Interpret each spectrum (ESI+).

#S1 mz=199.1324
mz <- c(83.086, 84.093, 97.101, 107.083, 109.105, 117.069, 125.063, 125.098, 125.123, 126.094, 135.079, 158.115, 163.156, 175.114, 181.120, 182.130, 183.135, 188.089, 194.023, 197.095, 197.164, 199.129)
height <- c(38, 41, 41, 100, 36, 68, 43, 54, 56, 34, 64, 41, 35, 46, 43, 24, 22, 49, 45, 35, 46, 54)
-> Composition C11H19O3+; not identified further. Some main peaks are unassigned, so the spectrum may be mixed. Retention 268 s.

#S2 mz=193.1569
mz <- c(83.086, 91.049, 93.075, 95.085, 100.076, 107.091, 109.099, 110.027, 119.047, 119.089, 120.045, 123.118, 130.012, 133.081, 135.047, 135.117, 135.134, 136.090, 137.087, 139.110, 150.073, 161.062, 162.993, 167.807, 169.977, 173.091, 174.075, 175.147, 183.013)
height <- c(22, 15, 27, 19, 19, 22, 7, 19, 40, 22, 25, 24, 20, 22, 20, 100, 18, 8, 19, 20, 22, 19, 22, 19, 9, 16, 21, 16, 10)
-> Ion formula probably C13H21O+. The call may need more than this one scan. Some main peaks are unassigned, so the spectrum may be mixed. Retention 262 s.

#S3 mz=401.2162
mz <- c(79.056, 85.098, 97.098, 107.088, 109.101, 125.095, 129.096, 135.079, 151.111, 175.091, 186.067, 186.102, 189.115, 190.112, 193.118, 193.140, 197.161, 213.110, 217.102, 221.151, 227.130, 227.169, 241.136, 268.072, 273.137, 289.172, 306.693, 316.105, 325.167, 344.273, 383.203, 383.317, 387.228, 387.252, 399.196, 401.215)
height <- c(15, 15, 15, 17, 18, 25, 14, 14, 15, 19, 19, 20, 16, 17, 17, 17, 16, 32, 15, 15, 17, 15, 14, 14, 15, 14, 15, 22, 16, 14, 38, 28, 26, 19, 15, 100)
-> Ion formula probably C20H33O8+. Another ion of the same compound would help confirm this. Some main peaks are unassigned, so the spectrum may be mixed. Retention 257 s.

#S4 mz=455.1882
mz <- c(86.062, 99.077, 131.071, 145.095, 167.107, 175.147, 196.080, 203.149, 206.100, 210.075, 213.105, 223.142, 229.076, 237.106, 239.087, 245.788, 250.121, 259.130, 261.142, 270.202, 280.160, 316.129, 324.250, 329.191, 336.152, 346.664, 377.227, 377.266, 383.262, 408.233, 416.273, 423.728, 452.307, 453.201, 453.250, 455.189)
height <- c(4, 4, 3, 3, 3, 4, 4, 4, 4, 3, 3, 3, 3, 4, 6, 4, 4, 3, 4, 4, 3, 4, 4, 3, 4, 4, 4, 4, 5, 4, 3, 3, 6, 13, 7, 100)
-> Ion formula probably C20H32NaO10+. Another ion of the same compound would help confirm this. Retention 258 s.

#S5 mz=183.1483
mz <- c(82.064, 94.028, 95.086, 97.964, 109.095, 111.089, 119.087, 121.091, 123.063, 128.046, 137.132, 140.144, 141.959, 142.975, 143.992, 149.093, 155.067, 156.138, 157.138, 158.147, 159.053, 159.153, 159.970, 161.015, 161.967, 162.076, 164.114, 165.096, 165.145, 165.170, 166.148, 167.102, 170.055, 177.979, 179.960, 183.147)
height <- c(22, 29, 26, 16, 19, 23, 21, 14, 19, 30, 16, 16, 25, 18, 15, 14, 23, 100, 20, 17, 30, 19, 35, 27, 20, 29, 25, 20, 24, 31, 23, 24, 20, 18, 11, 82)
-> Precursor loses HCN to 156.138. Small ions: 140.144 C9H18N+, 137.132 C10H17+, 95.086 C7H11+. Formula: undetermined. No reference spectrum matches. Retention 267 s.

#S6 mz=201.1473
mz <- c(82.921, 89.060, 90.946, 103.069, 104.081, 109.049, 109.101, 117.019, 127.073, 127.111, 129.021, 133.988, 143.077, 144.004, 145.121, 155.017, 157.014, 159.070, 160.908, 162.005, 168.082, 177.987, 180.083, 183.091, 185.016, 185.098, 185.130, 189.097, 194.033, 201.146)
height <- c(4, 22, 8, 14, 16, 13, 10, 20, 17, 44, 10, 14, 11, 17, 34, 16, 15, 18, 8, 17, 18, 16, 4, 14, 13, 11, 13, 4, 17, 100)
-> Ion formula probably C11H21O3+. Some main peaks are unassigned, so the spectrum may be mixed. Retention 263 s.

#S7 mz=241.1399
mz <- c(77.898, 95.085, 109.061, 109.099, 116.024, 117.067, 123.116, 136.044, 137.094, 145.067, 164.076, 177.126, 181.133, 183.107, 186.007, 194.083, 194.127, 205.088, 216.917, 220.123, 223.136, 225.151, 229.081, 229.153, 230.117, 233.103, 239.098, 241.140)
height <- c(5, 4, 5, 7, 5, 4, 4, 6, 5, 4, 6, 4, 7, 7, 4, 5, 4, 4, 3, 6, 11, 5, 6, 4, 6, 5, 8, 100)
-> Composition C11H22NaO4+; not identified further. Another ion of the same compound would help confirm this. Retention 263 s.

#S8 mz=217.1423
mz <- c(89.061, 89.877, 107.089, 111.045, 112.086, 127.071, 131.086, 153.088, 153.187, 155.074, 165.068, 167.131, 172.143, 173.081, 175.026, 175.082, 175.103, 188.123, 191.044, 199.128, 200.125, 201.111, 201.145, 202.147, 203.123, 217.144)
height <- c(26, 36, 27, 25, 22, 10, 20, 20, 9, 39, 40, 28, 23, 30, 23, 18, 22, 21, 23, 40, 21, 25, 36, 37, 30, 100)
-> Composition C11H21O4+; not identified further. This scan alone may not settle the call. Some main peaks are unassigned, so the spectrum may be mixed. Retention 269 s.

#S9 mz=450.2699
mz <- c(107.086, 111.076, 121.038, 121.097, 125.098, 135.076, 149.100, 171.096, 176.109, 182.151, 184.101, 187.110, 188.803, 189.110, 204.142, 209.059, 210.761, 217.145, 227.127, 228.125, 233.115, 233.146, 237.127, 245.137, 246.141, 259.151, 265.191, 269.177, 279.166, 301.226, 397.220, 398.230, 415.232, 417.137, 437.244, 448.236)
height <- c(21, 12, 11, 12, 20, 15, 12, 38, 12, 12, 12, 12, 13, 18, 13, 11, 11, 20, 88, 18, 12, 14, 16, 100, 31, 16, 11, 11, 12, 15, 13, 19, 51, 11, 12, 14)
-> Ion formula probably C21H40NO9+. Confidence 0.74. Retention 267 s.
Peak assignments: m/z 415.232 C21H35O8+ (H2O + NH3 lost) | m/z 398.230 C21H34O7+• | m/z 397.220 C21H33O7+ (2 H2O + NH3 lost) | m/z 269.177 C18H23NO+• | m/z 259.151 C13H23O5+ (C8H17NO4 lost) | m/z 245.137 C12H21O5+ | m/z 237.127 C17H17O+ | m/z 227.127 C12H19O4+ | m/z 217.145 C14H19NO+• | m/z 209.059 C14H9O2+ | m/z 187.110 C13H15O+ | m/z 107.086 C8H11+

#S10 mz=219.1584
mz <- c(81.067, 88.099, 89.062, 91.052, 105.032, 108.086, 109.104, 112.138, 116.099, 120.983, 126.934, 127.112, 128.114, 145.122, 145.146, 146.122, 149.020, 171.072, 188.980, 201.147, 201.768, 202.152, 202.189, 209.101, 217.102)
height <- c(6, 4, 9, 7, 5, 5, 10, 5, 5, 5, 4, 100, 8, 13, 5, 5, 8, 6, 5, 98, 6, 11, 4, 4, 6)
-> Likely the lipid MG 8:0 (C11H22O4, [M+H]+). This scan alone may not settle the call. Confidence 0.73. Retention 263 s.
Peak assignments: m/z 201.147 C11H21O3+ (H2O lost) | m/z 145.122 C8H17O2+ (C3H6O2 lost) | m/z 127.112 C8H15O+ (C3H8O3 lost)

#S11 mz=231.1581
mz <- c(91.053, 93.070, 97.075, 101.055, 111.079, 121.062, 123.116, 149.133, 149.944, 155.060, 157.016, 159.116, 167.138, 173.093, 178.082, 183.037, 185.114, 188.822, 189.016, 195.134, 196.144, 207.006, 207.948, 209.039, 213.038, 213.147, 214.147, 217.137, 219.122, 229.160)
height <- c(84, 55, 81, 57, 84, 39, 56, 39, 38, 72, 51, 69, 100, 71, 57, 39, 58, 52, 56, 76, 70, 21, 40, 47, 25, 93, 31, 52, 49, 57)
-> Precursor loses H2O to 213.147. Small ions: 123.116 C9H15+. Formula: undetermined. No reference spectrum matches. Retention 265 s.

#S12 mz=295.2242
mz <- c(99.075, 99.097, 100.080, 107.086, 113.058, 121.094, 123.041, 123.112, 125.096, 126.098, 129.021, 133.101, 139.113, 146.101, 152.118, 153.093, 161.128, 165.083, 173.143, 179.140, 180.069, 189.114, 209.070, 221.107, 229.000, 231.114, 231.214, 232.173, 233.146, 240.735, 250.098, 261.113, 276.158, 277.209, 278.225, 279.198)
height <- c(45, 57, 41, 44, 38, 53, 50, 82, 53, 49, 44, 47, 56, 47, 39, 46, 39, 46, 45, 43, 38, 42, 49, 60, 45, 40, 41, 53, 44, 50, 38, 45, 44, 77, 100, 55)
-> Ion formula probably C18H31O3+. This scan alone may not settle the call. Some main peaks are unassigned, so the spectrum may be mixed. Retention 261 s.

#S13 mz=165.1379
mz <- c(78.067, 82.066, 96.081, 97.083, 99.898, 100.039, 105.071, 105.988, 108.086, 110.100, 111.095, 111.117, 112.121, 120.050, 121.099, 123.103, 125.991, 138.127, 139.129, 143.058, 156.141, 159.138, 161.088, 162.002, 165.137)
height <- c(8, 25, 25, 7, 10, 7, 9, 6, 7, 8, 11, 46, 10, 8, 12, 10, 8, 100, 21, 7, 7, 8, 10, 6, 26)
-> Ion C10H17N2+, likely [M+H]+ of C10H16N2; structure open. This scan alone may not settle the call. Confidence 0.85. Retention 265 s.
Structure candidates for C10H16N2 [M+H]+, most likely first: 2,5-diisocyano-2,4-dimethylhexane, [C-]#[N+]C(C)C(C)CC(C)(C)[N+]#[C-]: 0.08 | 1-isocyano-4-(isocyanomethyl)heptane, [C-]#[N+]CCCC(CCC)C[N+]#[C-]: 0.03 | not listed: 0.89
Peak assignments: m/z 165.137 C10H17N2+ precursor | m/z 138.127 C9H16N+ (HCN lost) | m/z 111.117 C8H15+ (C2H2N2 lost) | m/z 96.081 C6H10N+ (C4H7N lost) | m/z 82.066 C5H8N+ (C5H9N lost)

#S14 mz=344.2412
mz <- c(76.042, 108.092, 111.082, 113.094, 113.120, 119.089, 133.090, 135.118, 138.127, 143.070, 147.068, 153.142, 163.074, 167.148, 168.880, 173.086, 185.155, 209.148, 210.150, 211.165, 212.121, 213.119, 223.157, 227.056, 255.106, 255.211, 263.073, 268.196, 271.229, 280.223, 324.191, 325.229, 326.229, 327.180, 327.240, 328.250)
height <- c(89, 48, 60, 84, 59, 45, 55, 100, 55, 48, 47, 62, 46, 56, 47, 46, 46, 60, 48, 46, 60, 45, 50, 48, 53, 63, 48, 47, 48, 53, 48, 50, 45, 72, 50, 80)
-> Ion formula probably C18H34NO5+. This scan alone may not settle the call. Some main peaks are unassigned, so the spectrum may be mixed. Retention 266 s.

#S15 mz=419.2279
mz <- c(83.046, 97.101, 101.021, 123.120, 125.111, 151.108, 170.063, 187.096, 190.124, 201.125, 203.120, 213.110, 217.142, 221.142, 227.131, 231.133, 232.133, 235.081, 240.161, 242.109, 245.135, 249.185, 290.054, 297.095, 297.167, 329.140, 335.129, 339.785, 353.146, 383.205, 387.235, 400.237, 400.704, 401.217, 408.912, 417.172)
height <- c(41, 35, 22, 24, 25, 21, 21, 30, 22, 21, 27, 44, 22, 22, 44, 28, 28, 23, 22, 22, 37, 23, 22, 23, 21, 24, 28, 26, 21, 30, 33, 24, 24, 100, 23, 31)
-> Ion formula probably C20H35O9+. This scan alone may not settle the call. Some main peaks are unassigned, so the spectrum may be mixed. Retention 258 s.

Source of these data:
Organism: Homo sapiens
Instrument: maXis
Method: C18 reverse phase, ESI positive, maXis Impact HD
Material: skin swab, middle finger
Clinical group: healthy
Extract: ethanol-water (1:1)
Project: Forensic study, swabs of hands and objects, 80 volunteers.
